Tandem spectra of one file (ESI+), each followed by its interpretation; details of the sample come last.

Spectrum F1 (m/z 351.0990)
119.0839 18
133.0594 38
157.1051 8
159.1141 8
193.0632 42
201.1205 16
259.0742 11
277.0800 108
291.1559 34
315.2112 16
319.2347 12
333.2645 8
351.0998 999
Tentative composition C19H20KO4+. Another ion of the same compound would help confirm this. It comes off at 65 s.

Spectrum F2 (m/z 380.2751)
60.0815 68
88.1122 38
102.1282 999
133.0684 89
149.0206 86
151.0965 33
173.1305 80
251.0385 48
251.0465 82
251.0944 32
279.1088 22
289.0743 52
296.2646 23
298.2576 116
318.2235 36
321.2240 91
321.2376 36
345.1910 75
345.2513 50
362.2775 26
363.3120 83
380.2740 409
By mass alone: 102.1282 C6H16N+, 60.0815 C3H10N+. It comes off at 65 s.

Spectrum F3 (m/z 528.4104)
89.0600 19 C4H9O2+
133.0863 49 C6H13O3+
177.1127 36 C8H17O4+
185.1900 13 C12H25O+
221.1365 8
229.2215 10
273.2465 11
316.2842 9
327.2062 17
339.2855 22
352.1434 11
371.2285 130 C16H35O9+
385.2630 10
387.2444 12
387.2672 17
387.2890 16
468.2005 15
511.2609 17
511.2807 17
511.3477 7
511.3854 171 C26H55O9+ loss of NH3
528.4122 999 precursor
Tentatively CCCCCCCCCCOCCOCCOCCOCCOCCOCCOCCOCCO or a related isomer (C26H54O9, [M+NH4]+). Class: Organooxygen compounds. Confidence 0.53. It comes off at 66 s.
Chance of each structure for C26H54O9 [M+NH4]+: CCCCCCCCCCOCCOCCOCCOCCOCCOCCOCCOCCO (53%) | CC(C)CCCCCCCOCCOCCOCCOCCOCCOCCOCCOCCO (4%) | CCCCCC(CCC)COCCOCCOCCOCCOCCOCCOCCOCCO (4%) | other (39%)

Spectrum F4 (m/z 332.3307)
77.0399 8
91.0555 33
92.0604 11
117.0711 34
119.0859 228 C9H11+
149.0243 10
149.0583 41
151.0272 11
185.1185 8
203.0457 11
207.0327 8
207.0950 9
212.2382 105 C14H30N+
223.0676 9
274.2736 11
279.2283 10
279.2705 10
283.2249 14
297.2422 16
315.1487 55
315.2515 30
332.3310 999 precursor
Composition C23H42N+; not identified further. A better scan would help confirm this. Confidence 0.91. It comes off at 67 s.

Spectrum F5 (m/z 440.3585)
89.0611 56
119.0881 29
120.0950 11
133.0863 109 C6H13O3+
177.1109 45 C8H17O4+
180.9823 12
229.2146 26 C14H29O2+
283.1741 257 C12H27O7+
339.2050 13
340.2914 11
379.3090 11
380.2442 13
423.2318 24
423.3290 525 C22H47O7+ loss of NH3
440.3581 999 precursor
Tentatively CCCCCCCCCCOCCOCCOCCOCCOCCOCCO or a related isomer (C22H46O7, [M+NH4]+). Class: Organooxygen compounds. Confidence 0.53. It comes off at 68 s.
Chance of each structure for C22H46O7 [M+NH4]+: CCCCCCCCCCOCCOCCOCCOCCOCCOCCO (53%) | CCCCCC(CCC)COCCOCCOCCOCCOCCOCCO (4%) | CCCCCCCC(C)COCCOCCOCCOCCOCCOCCO (4%) | CC(C)CCCCCCCOCCOCCOCCOCCOCCOCCO (3%) | other (36%)

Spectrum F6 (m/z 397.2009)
95.0501 22
101.0237 41 C4H5O3+
105.0709 18
107.0861 103 C8H11+
111.0436 18 C6H7O2+
119.0856 215 C9H11+
129.0545 35 C6H9O3+
133.0647 143 C9H9O+
133.1016 23 C10H13+
135.0804 290 C9H11O+
145.1009 35 C11H13+
149.0961 46 C10H13O+
157.1008 35 C12H13+
161.0968 24 C11H13O+
171.1166 36 C13H15+
173.0962 24 C12H13O+
199.1123 61 C14H15O+
207.1018 278 C12H15O3+
217.1232 30 C14H17O2+
263.1281 320 C15H19O4+
274.2752 21
397.2012 999 precursor
Tentative composition C24H29O5+. Confidence 0.58. It comes off at 70 s.
Chance of each structure for C24H30O6 [M+H-H2O]+: Dimethyldibenzylidene sorbitol, Cc1ccc(C2OC3COC(c4ccc(C)c(C)c4)OC3C(C(O)CO)O2)cc1C (10%) | Cc1cc(C)cc(C2OC3COC(c4cc(C)cc(C)c4)OC3C(C(O)CO)O2)c1 (3%) | other (87%)

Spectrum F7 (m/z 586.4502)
89.0597 14 C4H9O2+
133.0864 37 C6H13O3+
177.1109 21 C8H17O4+
221.1481 5
265.1666 7
274.2707 14
309.1962 7
375.3161 5
415.2542 141 C18H39O10+
488.1321 6
526.1762 9
569.3132 10
569.4314 76
586.4487 999 precursor
Tentatively CCCCCCCCCCCOCCOCCOCCOCCOCCOCCOCCOCCOCCO or a related isomer (C29H60O10, [M+NH4]+). Class: Organooxygen compounds. Confidence 0.50. It comes off at 73 s.
Chance of each structure for C29H60O10 [M+NH4]+: CCCCCCCCCCCOCCOCCOCCOCCOCCOCCOCCOCCOCCO (24%) | CCCCCCCCCC(C)OCCOCCOCCOCCOCCOCCOCCOCCOCCO (in silico) (5%) | other (71%)

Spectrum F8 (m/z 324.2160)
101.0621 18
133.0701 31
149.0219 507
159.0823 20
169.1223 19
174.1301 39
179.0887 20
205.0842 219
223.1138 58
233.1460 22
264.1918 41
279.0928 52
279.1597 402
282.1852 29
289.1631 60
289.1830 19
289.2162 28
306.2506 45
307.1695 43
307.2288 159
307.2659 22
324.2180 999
Tentative composition C18H30NO4+. A better scan would help confirm this. It comes off at 74 s.

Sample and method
Run type: pooled QC
Title: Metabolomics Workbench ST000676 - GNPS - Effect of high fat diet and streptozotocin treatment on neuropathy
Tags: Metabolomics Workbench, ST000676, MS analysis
